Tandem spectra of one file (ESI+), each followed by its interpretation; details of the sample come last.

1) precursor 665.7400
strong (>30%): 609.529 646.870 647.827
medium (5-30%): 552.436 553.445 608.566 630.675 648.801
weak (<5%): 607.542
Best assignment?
Reads as inorganic or metal-containing ion. It comes off at 84.5 min.

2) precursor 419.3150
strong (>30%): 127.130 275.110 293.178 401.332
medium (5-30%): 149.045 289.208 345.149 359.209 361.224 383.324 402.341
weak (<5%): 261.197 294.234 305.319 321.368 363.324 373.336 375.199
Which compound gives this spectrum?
Tentative composition C26H43O4+. This scan alone may not settle the call. Some main peaks are unassigned, so the spectrum may be mixed. It comes off at 84.6 min.

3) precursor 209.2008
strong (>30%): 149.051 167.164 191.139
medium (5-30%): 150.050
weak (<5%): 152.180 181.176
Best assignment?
Composition C13H25N2+; not identified further. This scan alone may not settle the call. Some main peaks are unassigned, so the spectrum may be mixed. It comes off at 84.7 min.

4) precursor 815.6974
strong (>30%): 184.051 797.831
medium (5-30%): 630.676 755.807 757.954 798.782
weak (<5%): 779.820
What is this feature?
Tentative composition C47H96N2O6P+. It comes off at 84.7 min.

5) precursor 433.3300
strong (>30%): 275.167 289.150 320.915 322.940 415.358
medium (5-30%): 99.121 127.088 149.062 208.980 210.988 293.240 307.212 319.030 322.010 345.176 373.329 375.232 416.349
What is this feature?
Tentative composition C27H45O4+. Some main peaks are unassigned, so the spectrum may be mixed. It comes off at 84.8 min.

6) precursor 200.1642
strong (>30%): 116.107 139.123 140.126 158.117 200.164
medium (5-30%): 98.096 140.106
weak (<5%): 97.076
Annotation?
C11H22NO2+; most likely C11H21NO2 as [M+H]+. No structure assigned. It comes off at 84.9 min.
Annotated peaks: 98.096: C6H12N+; 116.107: C6H14NO+ (loss of C5H8O); 140.106: C8H14NO+ (loss of C3H8O); 158.117: C8H16NO2+ (loss of C3H6); 200.164: C11H22NO2+ (precursor)

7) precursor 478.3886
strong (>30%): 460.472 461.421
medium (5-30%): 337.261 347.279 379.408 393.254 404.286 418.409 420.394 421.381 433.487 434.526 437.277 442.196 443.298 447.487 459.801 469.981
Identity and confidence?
Tentative composition C29H52NO4+. This scan alone may not settle the call. Some main peaks are unassigned, so the spectrum may be mixed. It comes off at 85.0 min.

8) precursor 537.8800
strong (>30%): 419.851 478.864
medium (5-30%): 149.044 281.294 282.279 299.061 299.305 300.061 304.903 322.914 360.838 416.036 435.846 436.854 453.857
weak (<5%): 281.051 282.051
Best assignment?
Reads as inorganic or metal-containing ion. It comes off at 85.1 min.

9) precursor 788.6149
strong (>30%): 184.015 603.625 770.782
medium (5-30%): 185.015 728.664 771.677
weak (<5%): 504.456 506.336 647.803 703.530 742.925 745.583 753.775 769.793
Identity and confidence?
A weak lead: PC 36:1, C44H86NO8P, [M+H]+. It comes off at 85.1 min.

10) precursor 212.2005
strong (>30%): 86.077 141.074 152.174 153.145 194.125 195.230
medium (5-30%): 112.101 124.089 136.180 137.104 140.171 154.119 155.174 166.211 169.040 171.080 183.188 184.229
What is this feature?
Tentative composition C13H26NO+. Some main peaks are unassigned, so the spectrum may be mixed. It comes off at 85.2 min.

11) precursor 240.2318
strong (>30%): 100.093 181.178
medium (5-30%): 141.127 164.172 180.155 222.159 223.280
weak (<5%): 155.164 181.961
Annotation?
Tentative composition C15H30NO+. This scan alone may not settle the call. Some main peaks are unassigned, so the spectrum may be mixed. It comes off at 85.4 min.

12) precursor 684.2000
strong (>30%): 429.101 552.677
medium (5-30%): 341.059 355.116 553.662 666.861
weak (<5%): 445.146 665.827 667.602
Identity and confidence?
Reads as siloxane background ion. This scan alone may not settle the call. It comes off at 85.5 min.

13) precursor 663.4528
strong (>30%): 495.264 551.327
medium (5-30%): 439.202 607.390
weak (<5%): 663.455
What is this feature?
[M+H]+ of C42H63O4P; probably Tris(2,4-di-tert-butylphenyl)phosphate, CC(C)(C)c1ccc(OP(=O)(Oc2ccc(C(C)(C)C)cc2C(C)(C)C)Oc2ccc(C(C)(C)C)cc2C(C)(C)C)c(C(C)(C)C)c1 or a near isomer. Likely class: Organic phosphoric acids and derivatives. It comes off at 85.6 min.
Annotated peaks: 439.202: C26H32O4P+; 495.264: C30H40O4P+; 551.327: C34H48O4P+; 607.390: C38H56O4P+ (loss of C4H8); 663.455: C42H64O4P+ (precursor)
Candidates for C42H63O4P [M+H]+, with the chance of each: Tris(2,4-di-tert-butylphenyl)phosphate, CC(C)(C)c1ccc(OP(=O)(Oc2ccc(C(C)(C)C)cc2C(C)(C)C)Oc2ccc(C(C)(C)C)cc2C(C)(C)C)c(C(C)(C)C)c1, p=49%; tris(3,5-ditert-butylphenyl) phosphate, CC(C)(C)c1cc(OP(=O)(Oc2cc(C(C)(C)C)cc(C(C)(C)C)c2)Oc2cc(C(C)(C)C)cc(C(C)(C)C)c2)cc(C(C)(C)C)c1, p=4%; other, p=47%

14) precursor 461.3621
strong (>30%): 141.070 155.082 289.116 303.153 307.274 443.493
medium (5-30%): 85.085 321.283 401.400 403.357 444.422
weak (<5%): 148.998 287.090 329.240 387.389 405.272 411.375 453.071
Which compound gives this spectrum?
Tentative composition C29H49O4+. This scan alone may not settle the call. Some main peaks are unassigned, so the spectrum may be mixed. It comes off at 85.6 min.

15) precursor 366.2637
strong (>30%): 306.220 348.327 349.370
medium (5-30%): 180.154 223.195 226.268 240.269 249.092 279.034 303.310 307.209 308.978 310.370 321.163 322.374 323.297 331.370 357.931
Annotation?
Tentative composition C21H36NO4+. This scan alone may not settle the call. It comes off at 85.6 min.

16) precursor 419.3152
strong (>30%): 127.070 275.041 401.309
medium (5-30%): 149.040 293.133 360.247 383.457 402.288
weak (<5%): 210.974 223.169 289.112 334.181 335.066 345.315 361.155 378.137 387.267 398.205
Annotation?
Tentative composition C26H43O4+. Some main peaks are unassigned, so the spectrum may be mixed. It comes off at 85.7 min.

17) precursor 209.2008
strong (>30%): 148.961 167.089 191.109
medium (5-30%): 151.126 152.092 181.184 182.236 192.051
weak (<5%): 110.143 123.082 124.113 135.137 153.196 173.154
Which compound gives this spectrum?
Composition C13H25N2+; not identified further. This scan alone may not settle the call. Some main peaks are unassigned, so the spectrum may be mixed. It comes off at 85.8 min.

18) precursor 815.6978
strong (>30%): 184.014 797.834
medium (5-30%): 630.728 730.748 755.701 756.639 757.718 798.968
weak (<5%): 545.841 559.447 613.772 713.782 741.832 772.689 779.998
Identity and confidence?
Tentative composition C47H96N2O6P+. It comes off at 85.8 min.
Annotated peaks: 184.014: C7H7NO3P+; 559.447: C32H64O5P+; 772.689: C46H95NO5P+ (loss of HNCO)

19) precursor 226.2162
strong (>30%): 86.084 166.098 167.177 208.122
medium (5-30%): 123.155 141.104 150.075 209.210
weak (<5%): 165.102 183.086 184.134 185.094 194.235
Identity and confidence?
Tentative composition C14H28NO+. This scan alone may not settle the call. Some main peaks are unassigned, so the spectrum may be mixed. It comes off at 85.9 min.

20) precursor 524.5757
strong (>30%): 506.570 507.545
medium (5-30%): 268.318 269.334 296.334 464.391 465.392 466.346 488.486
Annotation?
Tentative composition C35H74NO+. It comes off at 86.0 min.

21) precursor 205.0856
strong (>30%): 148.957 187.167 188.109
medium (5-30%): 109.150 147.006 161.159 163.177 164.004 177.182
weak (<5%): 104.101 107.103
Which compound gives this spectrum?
Tentative composition C12H13O3+. This scan alone may not settle the call. Some main peaks are unassigned, so the spectrum may be mixed. It comes off at 86.0 min.

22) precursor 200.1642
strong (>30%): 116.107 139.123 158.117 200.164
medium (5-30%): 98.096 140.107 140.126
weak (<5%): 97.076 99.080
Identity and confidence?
C11H22NO2+; most likely C11H21NO2 as [M+H]+. No structure assigned. It comes off at 86.0 min.
Annotated peaks: 98.096: C6H12N+; 116.107: C6H14NO+ (loss of C5H8O); 140.107: C8H14NO+ (loss of C3H8O); 158.117: C8H16NO2+ (loss of C3H6); 200.164: C11H22NO2+ (precursor)

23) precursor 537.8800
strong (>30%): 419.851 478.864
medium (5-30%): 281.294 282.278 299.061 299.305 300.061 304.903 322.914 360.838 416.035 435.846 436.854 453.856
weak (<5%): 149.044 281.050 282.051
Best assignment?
Reads as inorganic or metal-containing ion. It comes off at 86.2 min.

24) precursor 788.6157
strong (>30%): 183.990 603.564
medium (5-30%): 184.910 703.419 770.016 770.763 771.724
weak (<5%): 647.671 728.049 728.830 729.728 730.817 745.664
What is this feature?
Tentative composition C44H87NO8P+. This scan alone may not settle the call. It comes off at 86.2 min.

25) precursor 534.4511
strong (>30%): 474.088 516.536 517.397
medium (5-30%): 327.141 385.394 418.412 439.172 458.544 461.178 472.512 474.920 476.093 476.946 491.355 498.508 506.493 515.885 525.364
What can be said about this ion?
Tentative composition C33H60NO4+. This scan alone may not settle the call. It comes off at 86.3 min.

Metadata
Source: Homo sapiens
MS platform: LTQ Orbitrap Velos
Study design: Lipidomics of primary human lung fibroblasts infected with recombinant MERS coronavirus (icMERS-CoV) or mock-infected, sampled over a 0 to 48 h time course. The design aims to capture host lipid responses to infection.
Material: primary lung fibroblasts
Time: 24 h
Method: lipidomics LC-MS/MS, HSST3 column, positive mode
Treatment: icMERS-CoV infection
Project: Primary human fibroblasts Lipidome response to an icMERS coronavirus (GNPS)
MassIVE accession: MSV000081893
